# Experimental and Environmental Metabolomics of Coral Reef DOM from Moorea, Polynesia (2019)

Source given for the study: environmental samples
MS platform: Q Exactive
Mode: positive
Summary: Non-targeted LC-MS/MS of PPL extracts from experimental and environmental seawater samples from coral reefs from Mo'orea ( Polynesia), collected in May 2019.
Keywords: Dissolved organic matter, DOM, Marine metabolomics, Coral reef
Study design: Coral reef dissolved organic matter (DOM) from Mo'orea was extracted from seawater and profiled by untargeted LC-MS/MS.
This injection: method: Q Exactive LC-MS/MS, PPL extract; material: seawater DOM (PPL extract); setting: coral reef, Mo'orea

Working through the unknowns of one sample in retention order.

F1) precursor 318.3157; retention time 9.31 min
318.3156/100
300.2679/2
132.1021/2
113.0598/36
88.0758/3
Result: By mass alone: 113.0598 C6H9O2+, 88.0758 C4H10NO+. No confident formula. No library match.

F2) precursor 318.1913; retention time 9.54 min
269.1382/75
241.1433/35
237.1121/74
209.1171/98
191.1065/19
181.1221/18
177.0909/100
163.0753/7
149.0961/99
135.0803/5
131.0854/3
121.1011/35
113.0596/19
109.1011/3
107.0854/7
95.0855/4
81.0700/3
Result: C15H28NO6+; most likely C15H24O6 as [M+NH4]+. No structure assigned.
Assigned peaks: 269.1382 = C14H21O5+ (loss of CH7NO); 241.1433 = C13H21O4+ (loss of C2H7NO2); 237.1121 = C13H17O4+ (loss of C2H11NO2); 209.1171 = C12H17O3+; 191.1065 = C12H15O2+; 181.1221 = C11H17O2+; 163.0753 = C10H11O2+; 149.0961 = C10H13O+; 135.0803 = C9H11O+; 121.1011 = C9H13+; 113.0596 = C6H9O2+; 107.0854 = C8H11+; 95.0855 = C7H11+

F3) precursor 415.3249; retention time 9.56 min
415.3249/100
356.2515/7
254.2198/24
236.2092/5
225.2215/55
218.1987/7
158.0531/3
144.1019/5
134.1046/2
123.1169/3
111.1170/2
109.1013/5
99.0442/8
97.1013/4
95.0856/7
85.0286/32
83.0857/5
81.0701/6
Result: Losses from the precursor: C3H9N to 356.2515. By mass alone: 144.1019 C7H14NO2+, 109.1013 C8H13+, 99.0442 C5H7O2+, 97.1013 C7H13+, 95.0856 C7H11+, 85.0286 C4H5O2+, 83.0857 C6H11+, 81.0701 C6H9+. No confident formula. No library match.

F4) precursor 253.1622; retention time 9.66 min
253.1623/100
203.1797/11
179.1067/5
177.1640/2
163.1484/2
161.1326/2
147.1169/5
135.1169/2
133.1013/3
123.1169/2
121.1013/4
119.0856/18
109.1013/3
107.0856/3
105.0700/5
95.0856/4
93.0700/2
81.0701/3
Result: Tentative composition C15H25OS+.
Assigned peaks: 253.1623 = C15H25OS+ (precursor); 203.1797 = C15H23+ (loss of H2OS); 177.1640 = C13H21+ (loss of C2H4OS); 163.1484 = C12H19+ (loss of C3H6OS); 161.1326 = C12H17+ (loss of C3H8OS); 147.1169 = C11H15+; 135.1169 = C10H15+; 133.1013 = C10H13+; 123.1169 = C9H15+; 121.1013 = C9H13+; 119.0856 = C9H11+; 109.1013 = C8H13+; 107.0856 = C8H11+; 105.0700 = C8H9+; 95.0856 = C7H11+; 93.0700 = C7H9+; 81.0701 = C6H9+

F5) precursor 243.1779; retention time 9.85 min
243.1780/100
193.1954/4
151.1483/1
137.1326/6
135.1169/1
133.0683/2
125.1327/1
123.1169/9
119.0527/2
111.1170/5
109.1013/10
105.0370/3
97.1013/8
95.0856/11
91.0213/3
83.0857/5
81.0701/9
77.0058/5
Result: C14H27OS+; most likely C14H26OS as [M+H]+. No structure assigned.
Assigned peaks: 243.1780 = C14H27OS+ (precursor); 193.1954 = C14H25+ (loss of H2OS); 151.1483 = C11H19+ (loss of C3H8OS); 137.1326 = C10H17+; 135.1169 = C10H15+; 133.0683 = C6H13OS+; 125.1327 = C9H17+; 123.1169 = C9H15+; 119.0527 = C5H11OS+; 111.1170 = C8H15+; 109.1013 = C8H13+; 105.0370 = C4H9OS+; 97.1013 = C7H13+; 95.0856 = C7H11+; 91.0213 = C3H7OS+; 83.0857 = C6H11+; 81.0701 = C6H9+; 77.0058 = C2H5OS+

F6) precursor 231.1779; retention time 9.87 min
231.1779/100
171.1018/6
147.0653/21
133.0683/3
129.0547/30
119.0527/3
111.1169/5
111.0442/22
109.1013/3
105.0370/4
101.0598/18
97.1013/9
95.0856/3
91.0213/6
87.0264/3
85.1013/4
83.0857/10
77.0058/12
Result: Composition C13H27OS+; not identified further. A better scan would help confirm this.

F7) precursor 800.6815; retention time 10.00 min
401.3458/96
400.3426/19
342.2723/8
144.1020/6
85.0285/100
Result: By mass alone: 144.1020 C7H14NO2+, 85.0285 C4H5O2+. No confident formula. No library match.

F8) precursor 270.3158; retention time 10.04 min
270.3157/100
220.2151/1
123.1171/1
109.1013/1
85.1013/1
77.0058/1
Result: Composition C18H40N+; not identified further.

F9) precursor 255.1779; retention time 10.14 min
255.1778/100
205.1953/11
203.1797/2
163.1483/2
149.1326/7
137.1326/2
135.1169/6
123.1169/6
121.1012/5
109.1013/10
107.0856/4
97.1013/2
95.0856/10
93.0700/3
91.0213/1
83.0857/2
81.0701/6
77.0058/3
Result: Tentative composition C15H27OS+.
Assigned peaks: 255.1778 = C15H27OS+ (precursor); 205.1953 = C15H25+ (loss of H2OS); 203.1797 = C15H23+ (loss of H4OS); 163.1483 = C12H19+ (loss of C3H8OS); 149.1326 = C11H17+; 137.1326 = C10H17+; 135.1169 = C10H15+; 123.1169 = C9H15+; 121.1012 = C9H13+; 109.1013 = C8H13+; 107.0856 = C8H11+; 97.1013 = C7H13+; 95.0856 = C7H11+; 93.0700 = C7H9+; 91.0213 = C3H7OS+; 83.0857 = C6H11+; 81.0701 = C6H9+; 77.0058 = C2H5OS+

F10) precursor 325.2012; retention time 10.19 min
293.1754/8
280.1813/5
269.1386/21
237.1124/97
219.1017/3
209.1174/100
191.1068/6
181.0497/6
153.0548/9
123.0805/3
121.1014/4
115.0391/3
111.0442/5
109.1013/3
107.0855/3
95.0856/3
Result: C18H29O5+; most likely C18H28O5 as [M+H]+. No structure assigned.
Assigned peaks: 293.1754 = C17H25O4+ (loss of CH4O); 269.1386 = C14H21O5+ (loss of C4H8); 237.1124 = C13H17O4+ (loss of C5H12O); 209.1174 = C12H17O3+; 191.1068 = C12H15O2+; 181.0497 = C9H9O4+; 153.0548 = C8H9O3+; 111.0442 = C6H7O2+

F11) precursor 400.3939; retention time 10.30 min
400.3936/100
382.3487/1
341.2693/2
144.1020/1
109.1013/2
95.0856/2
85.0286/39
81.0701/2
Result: By mass alone: 95.0856 C7H11+, 85.0286 C4H5O2+. No confident formula. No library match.

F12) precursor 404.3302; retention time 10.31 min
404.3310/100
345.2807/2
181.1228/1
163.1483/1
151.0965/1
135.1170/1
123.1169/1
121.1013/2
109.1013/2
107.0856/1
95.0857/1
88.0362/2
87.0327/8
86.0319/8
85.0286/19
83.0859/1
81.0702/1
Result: By mass alone: 163.1483 C12H19+, 121.1013 C9H13+, 109.1013 C8H13+, 107.0856 C8H11+, 95.0857 C7H11+, 85.0286 C4H5O2+, 81.0702 C6H9+. No confident formula. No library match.

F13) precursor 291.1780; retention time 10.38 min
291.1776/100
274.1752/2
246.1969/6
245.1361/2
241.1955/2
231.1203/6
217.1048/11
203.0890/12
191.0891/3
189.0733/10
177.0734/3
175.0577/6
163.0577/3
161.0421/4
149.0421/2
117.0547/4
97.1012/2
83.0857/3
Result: Tentative composition C18H27OS+.
Assigned peaks: 291.1776 = C18H27OS+ (precursor); 274.1752 = C18H26S+•; 245.1361 = C16H21S+ (loss of C2H6O); 241.1955 = C18H25+ (loss of H2OS); 231.1203 = C15H19S+ (loss of C3H8O); 217.1048 = C14H17S+ (loss of C4H10O); 203.0890 = C13H15S+ (loss of C5H12O); 191.0891 = C12H15S+; 189.0733 = C12H13S+; 177.0734 = C11H13S+; 175.0577 = C11H11S+; 163.0577 = C10H11S+; 161.0421 = C10H9S+; 149.0421 = C9H9S+; 97.1012 = C7H13+; 83.0857 = C6H11+

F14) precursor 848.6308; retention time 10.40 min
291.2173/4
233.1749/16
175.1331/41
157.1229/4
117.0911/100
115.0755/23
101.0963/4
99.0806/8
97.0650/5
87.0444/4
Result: Likely CC(O)COC(C)COC(C)COC(C)COC(C)COC(C)COC(C)COC(C)COC(C)COC(C)COC(C)COC(C)COC(C)COC(C)CO (C42H86O15, [M+NH4]+). Class: Organooxygen compounds.
Assigned peaks: 233.1749 = C12H25O4+; 175.1331 = C9H19O3+; 117.0911 = C6H13O2+; 115.0755 = C6H11O2+; 99.0806 = C6H11O+; 97.0650 = C6H9O+
Structure candidates for C42H86O15 [M+NH4]+, most likely first: CC(O)COC(C)COC(C)COC(C)COC(C)COC(C)COC(C)COC(C)COC(C)COC(C)COC(C)COC(C)COC(C)COC(C)CO, p=78%; none of these, p=22%

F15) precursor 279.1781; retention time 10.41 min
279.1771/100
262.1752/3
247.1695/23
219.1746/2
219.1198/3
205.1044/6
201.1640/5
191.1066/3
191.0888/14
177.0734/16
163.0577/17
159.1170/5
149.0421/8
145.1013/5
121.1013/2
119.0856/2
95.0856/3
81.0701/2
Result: Tentative composition C17H27OS+.
Assigned peaks: 279.1771 = C17H27OS+ (precursor); 262.1752 = C17H26S+•; 219.1746 = C15H23O+ (loss of C2H4S); 219.1198 = C14H19S+ (loss of C3H8O); 205.1044 = C13H17S+ (loss of C4H10O); 201.1640 = C15H21+ (loss of C2H6OS); 191.0888 = C12H15S+ (loss of C5H12O); 177.0734 = C11H13S+; 163.0577 = C10H11S+; 159.1170 = C12H15+; 149.0421 = C9H9S+; 145.1013 = C11H13+; 121.1013 = C9H13+; 119.0856 = C9H11+; 95.0856 = C7H11+; 81.0701 = C6H9+

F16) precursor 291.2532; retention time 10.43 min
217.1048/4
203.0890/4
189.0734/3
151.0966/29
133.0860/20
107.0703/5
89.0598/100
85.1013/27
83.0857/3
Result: Tentatively 2-[2-(2-decoxyethoxy)ethoxy]ethanol, CCCCCCCCCCOCCOCCOCCO or a related isomer (C16H34O4, [M+H]+). Class: Organooxygen compounds.
Assigned peaks: 151.0966 = C6H15O4+; 107.0703 = C4H11O3+; 85.1013 = C6H13+
Structure candidates for C16H34O4 [M+H]+, most likely first: 2-[2-(2-decoxyethoxy)ethoxy]ethanol, CCCCCCCCCCOCCOCCOCCO, p=55%; 2-[2-[2-(8-methylnonoxy)ethoxy]ethoxy]ethanol, CC(C)CCCCCCCOCCOCCOCCO, p=7%; 2-[2-[2-(3-methylnonoxy)ethoxy]ethoxy]ethanol, CCCCCCC(C)CCOCCOCCOCCO, p=3%; 2-[2-[2-(7-methylnonoxy)ethoxy]ethoxy]ethanol, CCC(C)CCCCCCOCCOCCOCCO, p=3%; none of these, p=32%

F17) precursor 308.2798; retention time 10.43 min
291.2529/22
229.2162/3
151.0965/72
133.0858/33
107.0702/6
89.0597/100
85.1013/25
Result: Tentatively 2-[2-(2-decoxyethoxy)ethoxy]ethanol, CCCCCCCCCCOCCOCCOCCO or a related isomer (C16H34O4, [M+NH4]+). Class: Organooxygen compounds.
Assigned peaks: 291.2529 = C16H35O4+ (loss of NH3); 151.0965 = C6H15O4+; 107.0702 = C4H11O3+; 85.1013 = C6H13+
Structure candidates for C16H34O4 [M+NH4]+, most likely first: 2-[2-(2-decoxyethoxy)ethoxy]ethanol, CCCCCCCCCCOCCOCCOCCO, p=56%; 2-[2-[2-(8-methylnonoxy)ethoxy]ethoxy]ethanol, CC(C)CCCCCCCOCCOCCOCCO, p=11%; none of these, p=33%

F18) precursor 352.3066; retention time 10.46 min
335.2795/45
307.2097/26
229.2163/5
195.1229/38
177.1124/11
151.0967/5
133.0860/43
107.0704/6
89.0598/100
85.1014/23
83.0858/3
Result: Losses from the precursor: NH3 to 335.2795. By mass alone: 133.0860 C6H13O3+, 107.0704 C4H11O3+, 89.0598 C4H9O2+, 85.1014 C6H13+. Commonly read as 133.0860 (polyethylene glycol unit), 89.0598 (polyethylene glycol unit), though other structures fit. No confident formula. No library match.

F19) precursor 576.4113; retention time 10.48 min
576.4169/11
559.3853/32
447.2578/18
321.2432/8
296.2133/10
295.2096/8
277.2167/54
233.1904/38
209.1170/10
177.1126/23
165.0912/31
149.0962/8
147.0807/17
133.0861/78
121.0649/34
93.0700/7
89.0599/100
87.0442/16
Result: [M+NH4]+ of C30H54O9; best candidate, uncertain: Anapoe-X-114, CC(C)(C)CC(C)(C)c1ccc(OCCOCCOCCOCCOCCOCCOCCOCCO)cc1.
Assigned peaks: 576.4169 = C30H58NO9+ (precursor); 559.3853 = C30H55O9+ (loss of NH3); 447.2578 = C22H39O9+; 277.2167 = C18H29O2+; 233.1904 = C16H25O+; 209.1170 = C12H17O3+; 177.1126 = C8H17O4+; 165.0912 = C10H13O2+; 149.0962 = C10H13O+; 147.0807 = C10H11O+; 133.0861 = C6H13O3+; 121.0649 = C8H9O+; 93.0700 = C7H9+; 89.0599 = C4H9O2+; 87.0442 = C4H7O2+
Structure candidates for C30H54O9 [M+NH4]+, most likely first: Anapoe-X-114, CC(C)(C)CC(C)(C)c1ccc(OCCOCCOCCOCCOCCOCCOCCOCCO)cc1, p=51%; CCCCCCCCc1ccc(OCCOCCOCCOCCOCCOCCOCCOCCO)cc1, p=11%; none of these, p=38%

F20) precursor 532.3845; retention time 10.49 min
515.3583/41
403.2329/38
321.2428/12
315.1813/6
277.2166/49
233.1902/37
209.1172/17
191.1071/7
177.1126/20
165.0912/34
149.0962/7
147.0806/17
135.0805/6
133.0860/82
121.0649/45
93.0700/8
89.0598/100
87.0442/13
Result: Likely CC(C)(C)CC(C)(C)c1ccc(OCCOCCOCCOCCOCCOCCOCCO)cc1 (C28H50O8, [M+NH4]+). Class: Benzene and substituted derivatives.
Assigned peaks: 515.3583 = C28H51O8+ (loss of NH3); 403.2329 = C20H35O8+ (*c1ccc(OCCOCCOCCOCCOCCOCCOCCO)cc1); 315.1813 = C16H27O6+; 277.2166 = C18H29O2+ (*CCOCCOc1ccc(C(C)(C)CC(C)(C)C)cc1); 233.1902 = C16H25O+ (*CCOc1ccc(C(C)(C)CC(C)(C)C)cc1); 209.1172 = C12H17O3+; 191.1071 = C12H15O2+; 165.0912 = C10H13O2+; 149.0962 = C10H13O+; 147.0806 = C10H11O+; 135.0805 = C9H11O+; 121.0649 = C8H9O+; 93.0700 = C7H9+; 87.0442 = C4H7O2+
Structure candidates for C28H50O8 [M+NH4]+, most likely first: CC(C)(C)CC(C)(C)c1ccc(OCCOCCOCCOCCOCCOCCOCCO)cc1, p=74%; none of these, p=26%

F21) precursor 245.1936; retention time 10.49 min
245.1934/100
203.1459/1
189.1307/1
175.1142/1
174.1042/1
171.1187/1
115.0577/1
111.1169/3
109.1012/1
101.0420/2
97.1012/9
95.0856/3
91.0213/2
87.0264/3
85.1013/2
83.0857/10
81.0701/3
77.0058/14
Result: C14H29OS+; most likely C14H28OS as [M+H]+. No structure assigned.
Assigned peaks: 245.1934 = C14H29OS+ (precursor); 203.1459 = C11H23OS+ (loss of C3H6); 189.1307 = C10H21OS+ (loss of C4H8); 115.0577 = C6H11S+; 111.1169 = C8H15+; 109.1012 = C8H13+; 101.0420 = C5H9S+; 97.1012 = C7H13+; 95.0856 = C7H11+; 91.0213 = C3H7OS+; 87.0264 = C4H7S+; 85.1013 = C6H13+; 83.0857 = C6H11+; 81.0701 = C6H9+; 77.0058 = C2H5OS+

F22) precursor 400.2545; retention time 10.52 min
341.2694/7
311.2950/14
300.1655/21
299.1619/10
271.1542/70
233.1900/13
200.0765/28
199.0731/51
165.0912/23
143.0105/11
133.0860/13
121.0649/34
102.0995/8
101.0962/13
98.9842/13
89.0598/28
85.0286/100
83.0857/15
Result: Likely Tri(butoxyethyl)phosphate, CCCCOCCOP(=O)(OCCOCCCC)OCCOCCCC (C18H39O7P, [M+H]+). Class: Organic phosphoric acids and derivatives. The selected precursor is its M+1 isotope peak.

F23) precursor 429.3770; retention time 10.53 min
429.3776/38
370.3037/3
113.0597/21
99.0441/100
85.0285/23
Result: Ranked ion formulas (unconfirmed): C26H53O2S+ (87% of fragment height). The first would be C26H52O2S as [M+H]+. If C26H53O2S+: fragment formulas: 113.0597 C6H9O2+, 99.0441 C5H7O2+, 85.0285 C4H5O2+. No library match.

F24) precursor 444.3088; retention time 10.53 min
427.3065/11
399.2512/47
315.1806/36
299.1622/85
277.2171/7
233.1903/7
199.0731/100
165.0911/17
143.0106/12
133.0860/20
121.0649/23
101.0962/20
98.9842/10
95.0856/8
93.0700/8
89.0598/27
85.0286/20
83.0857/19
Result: Tentative composition C20H47NO7P+. A better scan would help confirm this.
Assigned peaks: 399.2512 = C18H40O7P+ (loss of C2H7N); 299.1622 = C12H28O6P+; 277.2171 = C18H29O2+; 233.1903 = C16H25O+; 199.0731 = C6H16O5P+; 165.0911 = C10H13O2+; 143.0106 = C2H8O5P+; 133.0860 = C6H13O3+; 121.0649 = C8H9O+; 101.0962 = C6H13O+; 98.9842 = H4O4P+; 95.0856 = C7H11+; 93.0700 = C7H9+; 89.0598 = C4H9O2+; 85.0286 = C4H5O2+; 83.0857 = C6H11+

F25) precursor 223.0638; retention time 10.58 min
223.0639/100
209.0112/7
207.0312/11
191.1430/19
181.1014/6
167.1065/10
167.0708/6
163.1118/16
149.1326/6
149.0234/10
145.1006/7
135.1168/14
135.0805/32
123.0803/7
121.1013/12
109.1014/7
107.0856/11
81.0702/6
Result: By mass alone: 145.1006 C11H13+, 135.0805 C9H11O+, 107.0856 C8H11+, 81.0702 C6H9+. No confident formula. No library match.
